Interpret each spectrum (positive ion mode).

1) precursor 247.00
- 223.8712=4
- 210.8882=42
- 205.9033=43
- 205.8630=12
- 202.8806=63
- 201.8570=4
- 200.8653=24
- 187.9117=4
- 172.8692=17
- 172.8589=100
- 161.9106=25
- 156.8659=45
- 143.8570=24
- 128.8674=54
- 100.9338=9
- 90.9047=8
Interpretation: Likely inorganic or metal-containing ion. A better scan would help confirm this. Estimated probability 0.78. tR 19.6 min.

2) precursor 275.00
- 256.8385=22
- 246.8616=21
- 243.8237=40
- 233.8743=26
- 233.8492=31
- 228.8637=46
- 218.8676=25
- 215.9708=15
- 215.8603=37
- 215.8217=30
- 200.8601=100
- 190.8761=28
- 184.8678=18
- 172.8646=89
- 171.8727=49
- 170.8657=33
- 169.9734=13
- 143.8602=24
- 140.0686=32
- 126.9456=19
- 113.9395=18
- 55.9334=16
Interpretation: Likely inorganic or metal-containing ion. A better scan would help confirm this. Estimated probability 0.78. tR 19.6 min.

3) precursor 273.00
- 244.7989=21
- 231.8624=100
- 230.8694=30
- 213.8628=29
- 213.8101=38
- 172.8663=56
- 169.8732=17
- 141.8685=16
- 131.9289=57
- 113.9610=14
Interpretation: Likely inorganic or metal-containing ion. A better scan would help confirm this. Estimated probability 0.78. tR 19.6 min.

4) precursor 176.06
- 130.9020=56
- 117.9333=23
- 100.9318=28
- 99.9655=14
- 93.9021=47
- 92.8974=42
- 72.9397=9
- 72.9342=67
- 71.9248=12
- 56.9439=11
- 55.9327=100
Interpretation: Likely inorganic or metal-containing ion. Estimated probability 0.80. tR 19.6 min.

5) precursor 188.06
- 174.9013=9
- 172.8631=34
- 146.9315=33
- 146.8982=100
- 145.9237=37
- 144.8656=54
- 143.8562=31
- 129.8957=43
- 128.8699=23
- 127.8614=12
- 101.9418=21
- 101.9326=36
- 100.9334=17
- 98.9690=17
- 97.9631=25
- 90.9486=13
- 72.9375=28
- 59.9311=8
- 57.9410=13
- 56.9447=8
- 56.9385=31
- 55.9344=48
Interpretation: Likely inorganic or metal-containing ion. A better scan would help confirm this. Estimated probability 0.78. tR 19.6 min.

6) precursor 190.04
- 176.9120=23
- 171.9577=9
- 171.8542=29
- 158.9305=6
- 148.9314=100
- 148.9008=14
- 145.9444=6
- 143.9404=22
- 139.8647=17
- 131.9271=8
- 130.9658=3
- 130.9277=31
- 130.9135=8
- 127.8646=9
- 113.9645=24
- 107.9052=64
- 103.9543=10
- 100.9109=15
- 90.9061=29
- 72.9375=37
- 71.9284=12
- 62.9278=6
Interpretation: Likely inorganic or metal-containing ion. Estimated probability 0.80. tR 19.6 min.

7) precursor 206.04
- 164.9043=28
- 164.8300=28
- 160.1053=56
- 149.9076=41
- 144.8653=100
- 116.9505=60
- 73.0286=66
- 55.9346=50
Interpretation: Likely inorganic or metal-containing ion. A better scan would help confirm this. Estimated probability 0.78. tR 19.7 min.

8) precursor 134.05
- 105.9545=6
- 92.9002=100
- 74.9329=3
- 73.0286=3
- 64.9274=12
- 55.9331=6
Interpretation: Likely inorganic or metal-containing ion. Estimated probability 0.80. tR 19.7 min.

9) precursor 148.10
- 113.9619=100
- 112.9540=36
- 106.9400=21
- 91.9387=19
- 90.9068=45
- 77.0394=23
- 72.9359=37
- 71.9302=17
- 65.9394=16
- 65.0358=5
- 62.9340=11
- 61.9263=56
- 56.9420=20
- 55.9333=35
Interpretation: Likely inorganic or metal-containing ion. A better scan would help confirm this. Estimated probability 0.78. tR 19.7 min.

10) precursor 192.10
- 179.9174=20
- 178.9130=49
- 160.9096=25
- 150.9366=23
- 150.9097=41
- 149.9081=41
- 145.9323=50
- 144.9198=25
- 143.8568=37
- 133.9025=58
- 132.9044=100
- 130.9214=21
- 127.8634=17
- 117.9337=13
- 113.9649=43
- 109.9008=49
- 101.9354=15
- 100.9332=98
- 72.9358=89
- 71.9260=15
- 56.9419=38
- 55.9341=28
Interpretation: Likely inorganic or metal-containing ion. Estimated probability 0.80. tR 19.7 min.

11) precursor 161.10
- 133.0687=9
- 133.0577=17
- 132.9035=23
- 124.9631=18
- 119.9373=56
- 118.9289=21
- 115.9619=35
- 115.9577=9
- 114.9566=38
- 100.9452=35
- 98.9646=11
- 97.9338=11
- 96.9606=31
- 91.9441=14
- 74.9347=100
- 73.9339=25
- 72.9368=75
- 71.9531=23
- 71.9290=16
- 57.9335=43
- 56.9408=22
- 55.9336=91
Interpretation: Likely inorganic or metal-containing ion. Estimated probability 0.80. tR 19.7 min.

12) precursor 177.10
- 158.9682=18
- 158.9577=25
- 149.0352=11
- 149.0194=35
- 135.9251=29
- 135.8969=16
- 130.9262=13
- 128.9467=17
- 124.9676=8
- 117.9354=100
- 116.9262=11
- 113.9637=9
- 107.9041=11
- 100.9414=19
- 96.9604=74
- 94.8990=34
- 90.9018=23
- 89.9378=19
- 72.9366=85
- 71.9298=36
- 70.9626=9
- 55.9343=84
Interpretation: Likely inorganic or metal-containing ion. Estimated probability 0.80. tR 19.7 min.

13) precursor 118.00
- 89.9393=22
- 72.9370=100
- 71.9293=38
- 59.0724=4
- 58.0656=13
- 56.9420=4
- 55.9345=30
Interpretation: Likely inorganic or metal-containing ion. Estimated probability 0.80. tR 19.7 min.

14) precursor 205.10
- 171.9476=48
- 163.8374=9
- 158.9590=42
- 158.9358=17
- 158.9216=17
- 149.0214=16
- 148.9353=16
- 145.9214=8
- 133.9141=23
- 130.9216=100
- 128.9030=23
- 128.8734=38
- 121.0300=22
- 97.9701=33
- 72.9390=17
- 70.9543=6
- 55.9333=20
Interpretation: Likely inorganic or metal-containing ion. A better scan would help confirm this. Estimated probability 0.78. tR 19.7 min.

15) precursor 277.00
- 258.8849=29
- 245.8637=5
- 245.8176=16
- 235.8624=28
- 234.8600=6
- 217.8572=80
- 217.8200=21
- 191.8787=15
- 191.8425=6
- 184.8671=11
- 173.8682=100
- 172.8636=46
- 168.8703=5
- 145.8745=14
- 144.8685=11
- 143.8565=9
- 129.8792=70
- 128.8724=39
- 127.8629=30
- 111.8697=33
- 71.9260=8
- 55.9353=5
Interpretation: Likely inorganic or metal-containing ion. Estimated probability 0.80. tR 19.7 min.

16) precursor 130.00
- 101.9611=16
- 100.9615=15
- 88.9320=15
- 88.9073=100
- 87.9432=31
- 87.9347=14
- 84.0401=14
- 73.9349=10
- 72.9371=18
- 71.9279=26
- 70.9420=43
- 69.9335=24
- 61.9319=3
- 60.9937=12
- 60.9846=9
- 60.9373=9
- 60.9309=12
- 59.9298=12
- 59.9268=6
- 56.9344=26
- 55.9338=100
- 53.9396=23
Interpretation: Likely inorganic or metal-containing ion. Estimated probability 0.80. tR 19.7 min.

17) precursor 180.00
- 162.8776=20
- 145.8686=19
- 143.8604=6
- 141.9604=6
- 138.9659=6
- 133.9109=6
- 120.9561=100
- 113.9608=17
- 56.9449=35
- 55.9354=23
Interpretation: Likely inorganic or metal-containing ion. A better scan would help confirm this. Estimated probability 0.78. tR 19.7 min.

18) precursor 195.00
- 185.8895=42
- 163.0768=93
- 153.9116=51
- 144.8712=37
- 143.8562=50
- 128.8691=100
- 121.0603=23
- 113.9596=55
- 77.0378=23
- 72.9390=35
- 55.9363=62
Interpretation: Likely inorganic or metal-containing ion. Estimated probability 0.80. tR 19.7 min.

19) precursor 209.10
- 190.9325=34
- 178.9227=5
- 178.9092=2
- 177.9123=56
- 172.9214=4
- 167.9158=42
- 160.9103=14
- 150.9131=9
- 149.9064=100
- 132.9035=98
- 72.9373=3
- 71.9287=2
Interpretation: Likely inorganic or metal-containing ion. Estimated probability 0.80. tR 19.7 min.

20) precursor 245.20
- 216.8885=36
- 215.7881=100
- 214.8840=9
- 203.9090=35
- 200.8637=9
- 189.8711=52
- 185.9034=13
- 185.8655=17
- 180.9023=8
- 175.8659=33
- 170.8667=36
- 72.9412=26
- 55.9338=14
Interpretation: Likely inorganic or metal-containing ion. A better scan would help confirm this. Estimated probability 0.78. tR 19.7 min.

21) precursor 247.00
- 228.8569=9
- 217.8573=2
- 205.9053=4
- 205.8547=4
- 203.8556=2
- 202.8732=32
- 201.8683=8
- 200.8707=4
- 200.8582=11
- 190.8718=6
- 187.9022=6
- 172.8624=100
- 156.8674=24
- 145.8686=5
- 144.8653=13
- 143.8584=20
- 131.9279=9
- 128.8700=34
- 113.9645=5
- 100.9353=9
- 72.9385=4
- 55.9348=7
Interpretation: Likely inorganic or metal-containing ion. Estimated probability 0.80. tR 19.7 min.

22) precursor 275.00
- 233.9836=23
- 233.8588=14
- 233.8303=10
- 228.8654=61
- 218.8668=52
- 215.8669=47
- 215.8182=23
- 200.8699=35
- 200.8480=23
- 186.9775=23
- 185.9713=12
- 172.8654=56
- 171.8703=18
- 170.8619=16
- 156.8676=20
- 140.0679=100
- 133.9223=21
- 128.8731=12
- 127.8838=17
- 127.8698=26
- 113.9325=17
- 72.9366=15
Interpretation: Likely inorganic or metal-containing ion. A better scan would help confirm this. Estimated probability 0.78. tR 19.7 min.

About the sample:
Sample origin: Mus musculus
Acquired on: ABI Sciex 5600 TripleTOF
Treatment: none (chow diet)
Material: serum
Genotype: Ahr knockout (Ahr-/-)
Sample: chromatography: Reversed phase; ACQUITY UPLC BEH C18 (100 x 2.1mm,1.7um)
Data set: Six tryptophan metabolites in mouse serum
